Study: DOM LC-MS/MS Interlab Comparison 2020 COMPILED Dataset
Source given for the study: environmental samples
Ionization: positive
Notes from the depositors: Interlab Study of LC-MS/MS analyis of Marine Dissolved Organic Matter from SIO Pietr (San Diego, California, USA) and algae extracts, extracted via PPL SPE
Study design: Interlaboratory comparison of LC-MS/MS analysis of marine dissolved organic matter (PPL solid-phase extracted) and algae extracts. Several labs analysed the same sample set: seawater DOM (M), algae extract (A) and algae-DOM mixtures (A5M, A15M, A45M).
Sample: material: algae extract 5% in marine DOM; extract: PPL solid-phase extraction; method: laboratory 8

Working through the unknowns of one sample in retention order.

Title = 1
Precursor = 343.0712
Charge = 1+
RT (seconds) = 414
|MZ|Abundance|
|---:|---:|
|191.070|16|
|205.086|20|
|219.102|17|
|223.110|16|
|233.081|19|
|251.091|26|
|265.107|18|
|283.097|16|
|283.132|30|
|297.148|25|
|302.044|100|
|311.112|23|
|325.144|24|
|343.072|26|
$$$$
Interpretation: Likely calcium adduct ion: CaC10H22NO7Cl+.

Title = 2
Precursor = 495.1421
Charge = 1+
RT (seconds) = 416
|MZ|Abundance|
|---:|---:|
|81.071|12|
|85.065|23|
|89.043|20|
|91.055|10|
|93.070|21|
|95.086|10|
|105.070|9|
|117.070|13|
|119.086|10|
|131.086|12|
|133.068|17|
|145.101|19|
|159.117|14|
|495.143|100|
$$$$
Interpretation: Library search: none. Formula candidates: C22H27N2O9S+ 0.08. Fragments with one fitting formula: 159.117 C12H15+, 145.101 C11H13+, 131.086 C10H11+, 119.086 C9H11+, 117.070 C9H9+, 105.070 C8H9+, 95.086 C7H11+, 93.070 C7H9+, 91.055 C7H7+, 85.065 C5H9O+, 81.071 C6H9+. Commonly read as 91.055 (benzyl or tropylium), though other structures fit.

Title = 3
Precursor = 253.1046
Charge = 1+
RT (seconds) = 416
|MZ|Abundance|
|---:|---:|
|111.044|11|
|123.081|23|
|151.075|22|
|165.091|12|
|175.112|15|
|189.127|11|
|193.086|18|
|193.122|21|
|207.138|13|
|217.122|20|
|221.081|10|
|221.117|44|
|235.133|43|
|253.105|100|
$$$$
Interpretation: C11H18NaO5+; most likely C11H18O5 as [M+Na]+. No structure assigned.

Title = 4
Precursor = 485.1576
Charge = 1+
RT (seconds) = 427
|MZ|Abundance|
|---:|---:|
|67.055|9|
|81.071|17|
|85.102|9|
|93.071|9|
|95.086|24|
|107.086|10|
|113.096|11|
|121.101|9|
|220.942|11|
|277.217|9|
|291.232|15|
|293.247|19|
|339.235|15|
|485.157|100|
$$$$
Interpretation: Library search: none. No formula scored well. Fragments with one fitting formula: 121.101 C9H13+, 113.096 C7H13O+, 107.086 C8H11+, 95.086 C7H11+, 93.071 C7H9+, 85.102 C6H13+, 81.071 C6H9+, 67.055 C5H7+.

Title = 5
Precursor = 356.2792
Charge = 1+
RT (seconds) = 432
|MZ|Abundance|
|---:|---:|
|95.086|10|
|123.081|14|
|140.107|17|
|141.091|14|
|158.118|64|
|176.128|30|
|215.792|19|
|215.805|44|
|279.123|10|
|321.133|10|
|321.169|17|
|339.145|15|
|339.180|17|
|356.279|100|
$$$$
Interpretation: Ion formula C20H38NO4+; adduct and structure open.

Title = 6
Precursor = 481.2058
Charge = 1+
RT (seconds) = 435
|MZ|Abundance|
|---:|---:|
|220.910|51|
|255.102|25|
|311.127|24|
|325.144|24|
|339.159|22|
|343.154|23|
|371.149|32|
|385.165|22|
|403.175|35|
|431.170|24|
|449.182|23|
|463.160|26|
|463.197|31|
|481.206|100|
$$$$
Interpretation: Tentative composition C24H33O10+. Another ion of the same compound would help confirm this.
Peaks:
- 255.102: C16H15O3+
- 339.159: C21H23O4+
- 343.154: C20H23O5+
- 371.149: C21H23O6+
- 385.165: C22H25O6+ loss of C2H8O4
- 403.175: C22H27O7+ loss of C2H6O3
- 431.170: C23H27O8+ loss of CH6O2
- 449.182: C23H29O9+ loss of CH4O
- 463.197: C24H31O9+ loss of H2O
- 481.206: C24H33O10+ (precursor)

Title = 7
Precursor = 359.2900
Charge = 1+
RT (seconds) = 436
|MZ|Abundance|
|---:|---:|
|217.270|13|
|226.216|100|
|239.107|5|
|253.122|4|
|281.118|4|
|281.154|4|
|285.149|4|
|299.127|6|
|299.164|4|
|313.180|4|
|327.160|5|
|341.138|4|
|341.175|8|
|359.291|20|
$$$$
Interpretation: C19H39N2O4+; most likely C19H38N2O4 as [M+H]+. No structure assigned.
Peaks:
- 226.216: C14H28NO+
- 359.291: C19H39N2O4+ (precursor)
Possible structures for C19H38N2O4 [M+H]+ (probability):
- 14% CCCCCCCCCCCC(=O)NCCN(CCO)CCC(=O)O
- 3% CCCCCCCCCCCC(=O)NCCN(CCO)C(C)C(=O)O
- 83% not listed

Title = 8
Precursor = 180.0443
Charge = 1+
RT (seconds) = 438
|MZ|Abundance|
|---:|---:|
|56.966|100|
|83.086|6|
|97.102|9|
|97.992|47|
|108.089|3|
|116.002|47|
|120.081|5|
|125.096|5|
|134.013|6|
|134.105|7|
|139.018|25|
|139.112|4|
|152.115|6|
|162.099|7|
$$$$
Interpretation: Likely calcium adduct ion: CaC6H10N3O+.

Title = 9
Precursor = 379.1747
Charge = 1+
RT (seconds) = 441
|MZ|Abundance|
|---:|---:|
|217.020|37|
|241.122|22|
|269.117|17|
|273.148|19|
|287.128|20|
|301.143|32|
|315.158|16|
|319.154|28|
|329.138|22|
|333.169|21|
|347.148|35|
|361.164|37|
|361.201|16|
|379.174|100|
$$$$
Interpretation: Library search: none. No formula scored well. Mass differences fit H2O to 361.164, C2H4O2 to 319.154.

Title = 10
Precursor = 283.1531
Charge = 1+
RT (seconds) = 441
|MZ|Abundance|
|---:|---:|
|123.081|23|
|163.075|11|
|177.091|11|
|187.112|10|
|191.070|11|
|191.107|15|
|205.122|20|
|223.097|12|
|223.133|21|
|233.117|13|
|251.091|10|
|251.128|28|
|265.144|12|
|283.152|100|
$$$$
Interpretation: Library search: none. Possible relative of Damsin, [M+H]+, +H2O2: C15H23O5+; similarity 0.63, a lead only. Formula candidates: C15H23O5+ 0.90. If right, neutral C15H22O5, [M+H]+. Under C15H23O5+: main product ions: 265.144 C15H21O4+, 251.128 C14H19O4+, 233.117 C14H17O3+, 223.133 C13H19O3+, 223.097 C12H15O4+, 205.122 C13H17O2+, 191.107 C12H15O2+, 187.112 C13H15O+, 177.091 C11H13O2+, 163.075 C10H11O2+, 123.081 C8H11O+. Mass differences fit H2O to 265.144, CH4O to 251.128, C2H4O2 to 223.133.

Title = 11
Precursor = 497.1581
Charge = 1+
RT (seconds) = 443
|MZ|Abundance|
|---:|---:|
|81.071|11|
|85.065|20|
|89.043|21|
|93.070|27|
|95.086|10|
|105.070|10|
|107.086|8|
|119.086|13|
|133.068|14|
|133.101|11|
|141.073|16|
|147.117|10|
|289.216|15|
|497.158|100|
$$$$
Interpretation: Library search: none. Formula candidates: C22H29N2O9S+ 0.39. Fragments with one fitting formula: 147.117 C11H15+, 133.101 C10H13+, 119.086 C9H11+, 107.086 C8H11+, 105.070 C8H9+, 95.086 C7H11+, 93.070 C7H9+, 85.065 C5H9O+, 81.071 C6H9+.

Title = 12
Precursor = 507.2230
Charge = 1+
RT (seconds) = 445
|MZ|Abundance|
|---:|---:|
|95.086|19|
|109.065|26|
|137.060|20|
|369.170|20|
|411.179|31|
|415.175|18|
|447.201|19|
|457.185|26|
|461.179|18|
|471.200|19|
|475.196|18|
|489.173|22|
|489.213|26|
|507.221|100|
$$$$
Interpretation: Tentative composition C26H35O10+.
Peaks:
- 95.086: C7H11+
- 109.065: C7H9O+
- 137.060: C8H9O2+
- 369.170: C22H25O5+
- 415.175: C23H27O7+ loss of C3H8O3
- 447.201: C24H31O8+ loss of C2H4O2
- 457.185: C25H29O8+ loss of CH6O2
- 475.196: C25H31O9+ loss of CH4O
- 489.213: C26H33O9+ loss of H2O
- 507.221: C26H35O10+ (precursor)

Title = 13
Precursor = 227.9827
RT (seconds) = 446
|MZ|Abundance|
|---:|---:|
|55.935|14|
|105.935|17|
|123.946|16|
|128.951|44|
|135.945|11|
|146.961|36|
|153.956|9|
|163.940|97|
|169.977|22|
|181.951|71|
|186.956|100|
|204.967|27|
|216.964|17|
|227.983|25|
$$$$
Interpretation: Likely inorganic or metal-containing ion.

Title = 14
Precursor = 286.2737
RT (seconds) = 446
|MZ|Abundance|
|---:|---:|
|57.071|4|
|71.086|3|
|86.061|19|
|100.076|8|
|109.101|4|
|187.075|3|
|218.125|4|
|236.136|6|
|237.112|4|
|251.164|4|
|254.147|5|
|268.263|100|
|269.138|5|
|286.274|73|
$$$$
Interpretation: C17H36NO2+; most likely C17H35NO2 as [M+H]+. No structure assigned.
Peaks:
- 57.071: C4H9+
- 86.061: C4H8NO+
- 100.076: C5H10NO+
- 268.263: C17H34NO+ loss of H2O
- 286.274: C17H36NO2+ (precursor)

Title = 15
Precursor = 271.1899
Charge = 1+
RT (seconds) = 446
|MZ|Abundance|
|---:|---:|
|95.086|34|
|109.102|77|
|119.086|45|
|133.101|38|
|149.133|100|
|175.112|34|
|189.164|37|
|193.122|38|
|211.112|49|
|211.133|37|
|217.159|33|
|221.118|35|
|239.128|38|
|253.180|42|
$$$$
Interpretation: C15H27O4+; most likely C15H26O4 as [M+H]+. No structure assigned.
Peaks:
- 95.086: C7H11+
- 109.102: C8H13+
- 119.086: C9H11+
- 133.101: C10H13+
- 149.133: C11H17+
- 175.112: C12H15O+ loss of C3H12O3
- 189.164: C14H21+ loss of CH6O4
- 193.122: C12H17O2+ loss of C3H10O2
- 211.133: C12H19O3+ loss of C3H8O
- 217.159: C15H21O+ loss of 3 H2O
- 253.180: C15H25O3+ loss of H2O

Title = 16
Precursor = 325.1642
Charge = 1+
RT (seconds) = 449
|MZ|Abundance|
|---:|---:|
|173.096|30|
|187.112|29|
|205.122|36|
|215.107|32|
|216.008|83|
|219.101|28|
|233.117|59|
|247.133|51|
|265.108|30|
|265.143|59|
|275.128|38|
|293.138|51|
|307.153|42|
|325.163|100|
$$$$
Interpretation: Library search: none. No formula scored well. Mass differences fit CH4O to 293.138, C2H4O2 to 265.143.

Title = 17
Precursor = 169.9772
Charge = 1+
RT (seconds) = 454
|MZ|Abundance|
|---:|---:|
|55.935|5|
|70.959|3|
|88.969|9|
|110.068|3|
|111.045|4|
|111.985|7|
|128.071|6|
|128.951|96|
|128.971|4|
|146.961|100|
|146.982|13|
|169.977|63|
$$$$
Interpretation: Likely inorganic or metal-containing ion.

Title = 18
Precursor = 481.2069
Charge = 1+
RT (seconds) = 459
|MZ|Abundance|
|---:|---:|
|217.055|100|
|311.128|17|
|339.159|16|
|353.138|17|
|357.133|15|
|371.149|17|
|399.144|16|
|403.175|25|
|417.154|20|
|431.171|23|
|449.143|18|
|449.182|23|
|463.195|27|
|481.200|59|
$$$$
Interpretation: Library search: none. No formula scored well. Mass differences fit CH4O to 449.182.

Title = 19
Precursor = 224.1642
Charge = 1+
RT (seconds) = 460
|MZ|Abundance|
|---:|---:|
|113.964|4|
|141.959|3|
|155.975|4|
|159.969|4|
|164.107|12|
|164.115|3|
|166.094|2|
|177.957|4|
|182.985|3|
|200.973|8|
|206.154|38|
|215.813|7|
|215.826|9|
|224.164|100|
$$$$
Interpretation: C13H22NO2+; most likely C13H21NO2 as [M+H]+. No structure assigned. This scan alone may not settle the call.
Peaks:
- 164.107: C10H14NO+ loss of C3H8O
- 206.154: C13H20NO+ loss of H2O
- 224.164: C13H22NO2+ (precursor)

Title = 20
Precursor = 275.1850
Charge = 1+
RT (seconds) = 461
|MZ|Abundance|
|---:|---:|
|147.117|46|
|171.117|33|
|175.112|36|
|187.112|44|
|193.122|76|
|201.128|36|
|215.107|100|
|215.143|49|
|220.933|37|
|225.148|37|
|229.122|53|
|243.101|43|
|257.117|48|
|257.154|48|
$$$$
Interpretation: C14H27O5+; most likely C14H26O5 as [M+H]+. No structure assigned.

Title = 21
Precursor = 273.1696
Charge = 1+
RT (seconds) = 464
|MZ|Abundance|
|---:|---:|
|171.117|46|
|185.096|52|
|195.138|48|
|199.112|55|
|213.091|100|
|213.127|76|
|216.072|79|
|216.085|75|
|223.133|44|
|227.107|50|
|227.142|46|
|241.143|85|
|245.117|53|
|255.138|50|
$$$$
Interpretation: Ion formula C14H25O5+; adduct and structure open. This scan alone may not settle the call.

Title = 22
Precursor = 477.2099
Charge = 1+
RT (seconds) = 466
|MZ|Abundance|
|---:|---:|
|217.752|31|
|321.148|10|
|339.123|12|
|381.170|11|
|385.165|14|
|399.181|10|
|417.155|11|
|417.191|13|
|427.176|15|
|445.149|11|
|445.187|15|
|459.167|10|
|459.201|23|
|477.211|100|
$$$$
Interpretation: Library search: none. No formula scored well. Mass differences fit H2O to 459.201, C2H4O2 to 417.191.

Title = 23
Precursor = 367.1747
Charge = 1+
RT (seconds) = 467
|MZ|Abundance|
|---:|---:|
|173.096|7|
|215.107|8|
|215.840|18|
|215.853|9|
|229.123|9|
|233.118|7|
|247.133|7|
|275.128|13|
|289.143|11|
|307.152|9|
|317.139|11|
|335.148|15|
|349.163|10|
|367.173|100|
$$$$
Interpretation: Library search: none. No formula scored well.

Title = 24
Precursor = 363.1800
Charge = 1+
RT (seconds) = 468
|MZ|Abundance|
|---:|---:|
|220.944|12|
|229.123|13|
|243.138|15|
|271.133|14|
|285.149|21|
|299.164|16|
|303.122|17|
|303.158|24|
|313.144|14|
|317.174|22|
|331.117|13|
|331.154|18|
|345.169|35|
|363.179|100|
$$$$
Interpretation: C20H27O6+; most likely C20H26O6 as [M+H]+. No structure assigned.
Peaks:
- 229.123: C15H17O2+
- 243.138: C16H19O2+
- 271.133: C17H19O3+ loss of C3H8O3
- 285.149: C18H21O3+ loss of C2H6O3
- 313.144: C19H21O4+ loss of CH6O2
- 317.174: C19H25O4+ loss of CH2O2
- 363.179: C20H27O6+ (precursor)

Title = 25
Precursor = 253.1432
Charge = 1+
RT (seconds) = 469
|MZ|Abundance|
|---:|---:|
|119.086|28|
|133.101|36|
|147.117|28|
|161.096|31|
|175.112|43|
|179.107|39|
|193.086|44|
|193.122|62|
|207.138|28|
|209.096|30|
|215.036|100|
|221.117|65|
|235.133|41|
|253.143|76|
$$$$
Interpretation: C14H21O4+; most likely C14H20O4 as [M+H]+. No structure assigned.
Peaks:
- 119.086: C9H11+
- 133.101: C10H13+
- 147.117: C11H15+
- 161.096: C11H13O+ loss of C3H8O3
- 175.112: C12H15O+ loss of C2H6O3
- 179.107: C11H15O2+ loss of C3H6O2
- 193.086: C11H13O3+ loss of C3H8O
- 193.122: C12H17O2+ loss of C2H4O2
- 207.138: C13H19O2+ loss of CH2O2
- 221.117: C13H17O3+ loss of CH4O
- 235.133: C14H19O3+ loss of H2O
- 253.143: C14H21O4+ (precursor)

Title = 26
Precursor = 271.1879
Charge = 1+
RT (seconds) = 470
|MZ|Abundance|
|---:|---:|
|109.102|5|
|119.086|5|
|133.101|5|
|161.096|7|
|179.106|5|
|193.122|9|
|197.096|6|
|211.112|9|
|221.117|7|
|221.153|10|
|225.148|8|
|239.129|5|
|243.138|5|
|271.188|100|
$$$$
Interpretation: Ion formula C13H28NaO4+; adduct and structure open. Another ion of the same compound would help confirm this.

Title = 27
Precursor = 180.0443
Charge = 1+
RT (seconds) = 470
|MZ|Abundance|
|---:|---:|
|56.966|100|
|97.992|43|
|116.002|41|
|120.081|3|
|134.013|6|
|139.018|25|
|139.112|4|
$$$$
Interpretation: Likely calcium adduct ion: CaC6H10N3O+.

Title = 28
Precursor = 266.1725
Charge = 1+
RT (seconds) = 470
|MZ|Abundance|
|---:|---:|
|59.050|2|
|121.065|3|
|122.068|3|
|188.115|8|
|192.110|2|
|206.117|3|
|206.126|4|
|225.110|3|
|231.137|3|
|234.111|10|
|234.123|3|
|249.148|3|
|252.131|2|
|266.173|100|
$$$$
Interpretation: Ion formula C13H25NNaO3+; adduct and structure open. Another ion of the same compound would help confirm this.

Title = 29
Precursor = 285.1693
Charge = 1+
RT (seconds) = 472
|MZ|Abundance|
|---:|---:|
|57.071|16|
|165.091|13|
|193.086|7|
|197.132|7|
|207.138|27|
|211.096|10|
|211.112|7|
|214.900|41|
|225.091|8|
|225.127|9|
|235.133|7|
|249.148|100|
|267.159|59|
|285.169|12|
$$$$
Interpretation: C15H25O5+; most likely C15H24O5 as [M+H]+. No structure assigned.
Peaks:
- 57.071: C4H9+
- 165.091: C10H13O2+
- 207.138: C13H19O2+ loss of C2H6O3
- 211.096: C11H15O4+ loss of C4H10O
- 235.133: C14H19O3+ loss of CH6O2
- 249.148: C15H21O3+ loss of 2 H2O
- 267.159: C15H23O4+ loss of H2O
- 285.169: C15H25O5+ (precursor)
